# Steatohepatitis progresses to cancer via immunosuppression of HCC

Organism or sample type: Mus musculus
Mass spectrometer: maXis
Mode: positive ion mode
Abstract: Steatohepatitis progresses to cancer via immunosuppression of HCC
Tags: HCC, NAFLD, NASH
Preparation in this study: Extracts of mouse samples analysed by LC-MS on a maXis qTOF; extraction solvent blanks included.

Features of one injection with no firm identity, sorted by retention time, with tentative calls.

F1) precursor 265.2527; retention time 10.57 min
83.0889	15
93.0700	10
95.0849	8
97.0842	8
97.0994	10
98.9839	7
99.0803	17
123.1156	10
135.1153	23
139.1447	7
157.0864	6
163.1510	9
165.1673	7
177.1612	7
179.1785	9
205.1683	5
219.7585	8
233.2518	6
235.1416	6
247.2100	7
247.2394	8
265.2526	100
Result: Ion formula C18H33O+; adduct and structure open.

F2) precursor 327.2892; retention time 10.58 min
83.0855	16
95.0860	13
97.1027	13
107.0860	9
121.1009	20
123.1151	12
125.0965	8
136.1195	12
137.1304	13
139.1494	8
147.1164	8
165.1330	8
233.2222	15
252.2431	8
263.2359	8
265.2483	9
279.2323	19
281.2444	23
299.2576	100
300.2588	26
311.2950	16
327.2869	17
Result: Best ion formula, uncertain: C20H39O3+.
Assigned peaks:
  83.0855 C6H11+
  95.0860 C7H11+
  107.0860 C8H11+
  121.1009 C9H13+
  125.0965 C8H13O+
  147.1164 C11H15+
  263.2359 C18H31O+
  279.2323 C18H31O2+
  299.2576 C18H35O3+
  327.2869 C20H39O3+ precursor

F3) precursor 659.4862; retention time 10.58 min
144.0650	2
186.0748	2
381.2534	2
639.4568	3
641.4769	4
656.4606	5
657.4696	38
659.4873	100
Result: Best ion formula, uncertain: C40H67O7+. This scan alone may not settle the call.

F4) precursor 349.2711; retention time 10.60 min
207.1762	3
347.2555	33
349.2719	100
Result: Ion formula C20H38NaO3+; adduct and structure open. This ion alone may not settle the call.

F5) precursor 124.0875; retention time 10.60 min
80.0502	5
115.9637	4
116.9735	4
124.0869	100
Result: C6H10N3+; most likely C6H9N3 as [M+H]+. No structure assigned.

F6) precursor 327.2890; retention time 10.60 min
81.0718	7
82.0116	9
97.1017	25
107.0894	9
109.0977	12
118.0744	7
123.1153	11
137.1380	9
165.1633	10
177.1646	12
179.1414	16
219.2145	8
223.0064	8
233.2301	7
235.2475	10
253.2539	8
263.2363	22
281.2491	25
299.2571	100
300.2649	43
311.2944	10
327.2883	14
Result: C20H39O3+; most likely C20H38O3 as [M+H]+. No structure assigned.
Possible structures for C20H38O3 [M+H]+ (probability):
  ethyl 10-oxooctadecanoate, CCCCCCCCC(=O)CCCCCCCCC(=O)OCC: 0.05
  ethyl 12-oxooctadecanoate, CCCCCCC(=O)CCCCCCCCCCC(=O)OCC: 0.04
  ethyl 8-(3-octyloxiran-2-yl)octanoate, CCCCCCCCC1OC1CCCCCCCC(=O)OCC: 0.04
  ethyl 7-oxooctadecanoate, CCCCCCCCCCCC(=O)CCCCCC(=O)OCC: 0.04
  not listed: 0.83
Assigned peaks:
  97.1017 C7H13+
  165.1633 C12H21+
  177.1646 C13H21+
  253.2539 C17H33O+
  263.2363 C18H31O+
  281.2491 C18H33O2+
  299.2571 C18H35O3+
  327.2883 C20H39O3+ precursor

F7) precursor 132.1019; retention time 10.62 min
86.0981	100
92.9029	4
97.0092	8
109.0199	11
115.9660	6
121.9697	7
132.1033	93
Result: Ion formula C6H14NO2+; adduct and structure open. This scan alone may not settle the call.

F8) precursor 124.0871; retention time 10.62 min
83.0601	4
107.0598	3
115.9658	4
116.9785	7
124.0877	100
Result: Ion formula C6H10N3+; adduct and structure open.

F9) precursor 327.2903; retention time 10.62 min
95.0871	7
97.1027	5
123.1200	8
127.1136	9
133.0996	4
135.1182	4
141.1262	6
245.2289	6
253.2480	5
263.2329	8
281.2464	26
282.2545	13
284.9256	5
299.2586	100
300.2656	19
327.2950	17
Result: Best ion formula, uncertain: C20H39O3+. This scan alone may not settle the call.
Possible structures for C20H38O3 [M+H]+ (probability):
  ethyl 10-oxooctadecanoate, CCCCCCCCC(=O)CCCCCCCCC(=O)OCC: 0.04
  ethyl 12-oxooctadecanoate, CCCCCCC(=O)CCCCCCCCCCC(=O)OCC: 0.04
  ethyl 8-(3-octyloxiran-2-yl)octanoate, CCCCCCCCC1OC1CCCCCCCC(=O)OCC: 0.03
  ethyl 7-oxooctadecanoate, CCCCCCCCCCCC(=O)CCCCCC(=O)OCC: 0.03
  not listed: 0.86
Assigned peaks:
  281.2464 C18H33O2+
  299.2586 C18H35O3+

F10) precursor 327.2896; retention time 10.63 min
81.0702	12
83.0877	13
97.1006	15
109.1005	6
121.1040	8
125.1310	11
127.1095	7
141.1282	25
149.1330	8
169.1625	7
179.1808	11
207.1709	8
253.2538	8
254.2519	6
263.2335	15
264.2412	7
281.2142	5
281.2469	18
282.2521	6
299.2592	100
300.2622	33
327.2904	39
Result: Best ion formula, uncertain: C20H39O3+. This scan alone may not settle the call.
Assigned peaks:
  81.0702 C6H9+
  97.1006 C7H13+
  109.1005 C8H13+
  141.1282 C9H17O+
  149.1330 C11H17+
  253.2538 C17H33O+
  281.2469 C18H33O2+
  299.2592 C18H35O3+
  327.2904 C20H39O3+ precursor

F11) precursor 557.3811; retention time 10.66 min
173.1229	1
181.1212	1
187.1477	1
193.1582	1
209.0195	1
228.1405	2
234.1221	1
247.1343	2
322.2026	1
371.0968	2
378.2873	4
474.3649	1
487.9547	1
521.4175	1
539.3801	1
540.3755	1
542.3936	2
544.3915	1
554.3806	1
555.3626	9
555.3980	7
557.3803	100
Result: Reads as siloxane background ion. This scan alone may not settle the call.

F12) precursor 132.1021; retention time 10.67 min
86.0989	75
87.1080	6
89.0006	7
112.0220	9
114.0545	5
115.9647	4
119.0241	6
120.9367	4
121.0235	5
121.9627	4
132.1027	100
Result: Ion formula C6H14NO2+; adduct and structure open.

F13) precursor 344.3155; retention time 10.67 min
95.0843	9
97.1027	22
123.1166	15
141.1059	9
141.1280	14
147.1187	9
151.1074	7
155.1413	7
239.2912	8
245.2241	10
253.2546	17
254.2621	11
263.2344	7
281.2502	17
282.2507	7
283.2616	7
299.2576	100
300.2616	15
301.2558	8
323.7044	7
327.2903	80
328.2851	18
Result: Best ion formula, uncertain: C20H42NO3+. This scan alone may not settle the call.
Possible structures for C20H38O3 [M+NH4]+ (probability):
  ethyl 3-oxooctadecanoate, CCCCCCCCCCCCCCCC(=O)CC(=O)OCC: 0.10
  ethyl 12-oxooctadecanoate, CCCCCCC(=O)CCCCCCCCCCC(=O)OCC: 0.04
  ethyl 7-oxooctadecanoate, CCCCCCCCCCCC(=O)CCCCCC(=O)OCC: 0.03
  ethyl 8-oxooctadecanoate, CCCCCCCCCCC(=O)CCCCCCC(=O)OCC: 0.03
  not listed: 0.80
Assigned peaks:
  123.1166 C9H15+
  141.1280 C9H17O+
  299.2576 C18H35O3+
  327.2903 C20H39O3+
  328.2851 C19H38NO3+

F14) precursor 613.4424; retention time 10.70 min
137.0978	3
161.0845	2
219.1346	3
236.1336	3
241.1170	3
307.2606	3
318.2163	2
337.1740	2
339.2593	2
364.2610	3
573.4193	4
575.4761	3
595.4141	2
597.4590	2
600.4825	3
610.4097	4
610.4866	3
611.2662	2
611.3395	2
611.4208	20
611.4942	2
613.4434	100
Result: Best ion formula, uncertain: C38H61O6+. This scan alone may not settle the call.

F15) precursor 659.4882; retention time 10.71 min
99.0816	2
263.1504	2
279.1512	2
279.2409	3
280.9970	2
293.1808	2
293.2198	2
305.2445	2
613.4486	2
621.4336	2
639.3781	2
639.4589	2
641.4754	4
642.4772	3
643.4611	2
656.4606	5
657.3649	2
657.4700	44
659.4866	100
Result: Best ion formula, uncertain: C40H67O7+.

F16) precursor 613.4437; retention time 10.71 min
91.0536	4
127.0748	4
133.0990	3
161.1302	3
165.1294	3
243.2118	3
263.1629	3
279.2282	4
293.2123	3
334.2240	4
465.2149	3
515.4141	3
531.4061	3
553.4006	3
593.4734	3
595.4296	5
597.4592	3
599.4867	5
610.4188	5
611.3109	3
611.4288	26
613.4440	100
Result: Best ion formula, uncertain: C38H61O6+. This scan alone may not settle the call.

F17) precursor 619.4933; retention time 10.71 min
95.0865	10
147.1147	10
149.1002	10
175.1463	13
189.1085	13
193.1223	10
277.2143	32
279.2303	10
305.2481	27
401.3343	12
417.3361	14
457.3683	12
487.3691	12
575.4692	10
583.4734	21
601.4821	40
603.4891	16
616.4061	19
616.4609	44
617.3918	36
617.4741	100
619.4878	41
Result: Best ion formula, uncertain: C38H67O6+.

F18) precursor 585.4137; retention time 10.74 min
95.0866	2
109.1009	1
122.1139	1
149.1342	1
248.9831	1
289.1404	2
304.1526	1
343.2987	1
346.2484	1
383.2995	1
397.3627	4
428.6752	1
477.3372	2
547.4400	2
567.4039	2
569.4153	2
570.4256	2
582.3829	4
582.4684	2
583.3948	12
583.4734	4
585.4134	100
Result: Precursor loses H2O to 567.4039. Small ions: 109.1009 C8H13+. No formula scored well. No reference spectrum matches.

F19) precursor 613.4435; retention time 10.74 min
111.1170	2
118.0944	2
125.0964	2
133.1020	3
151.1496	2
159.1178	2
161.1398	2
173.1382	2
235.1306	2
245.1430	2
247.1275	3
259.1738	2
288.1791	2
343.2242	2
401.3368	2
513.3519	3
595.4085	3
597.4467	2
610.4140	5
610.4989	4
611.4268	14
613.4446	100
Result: Best ion formula, uncertain: C38H61O6+. This scan alone may not settle the call.

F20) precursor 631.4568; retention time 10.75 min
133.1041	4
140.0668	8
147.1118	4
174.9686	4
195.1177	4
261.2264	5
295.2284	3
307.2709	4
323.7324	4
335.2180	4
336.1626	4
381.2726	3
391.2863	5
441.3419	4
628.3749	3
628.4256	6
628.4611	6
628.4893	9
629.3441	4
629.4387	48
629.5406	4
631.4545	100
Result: Best ion formula, uncertain: C38H63O7+.

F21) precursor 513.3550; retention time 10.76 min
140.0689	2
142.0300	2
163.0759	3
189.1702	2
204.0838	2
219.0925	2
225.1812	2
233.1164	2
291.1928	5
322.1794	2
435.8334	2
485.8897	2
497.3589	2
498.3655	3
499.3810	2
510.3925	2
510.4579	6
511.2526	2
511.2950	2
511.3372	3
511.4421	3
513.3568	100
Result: Best ion formula, uncertain: C30H50NaO5+.

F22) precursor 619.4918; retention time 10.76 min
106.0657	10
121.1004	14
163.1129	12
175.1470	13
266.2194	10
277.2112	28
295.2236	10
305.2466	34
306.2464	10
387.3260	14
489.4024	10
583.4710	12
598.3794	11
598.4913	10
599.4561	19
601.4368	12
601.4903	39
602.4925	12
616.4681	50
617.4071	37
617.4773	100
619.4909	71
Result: Best ion formula, uncertain: C38H67O6+.
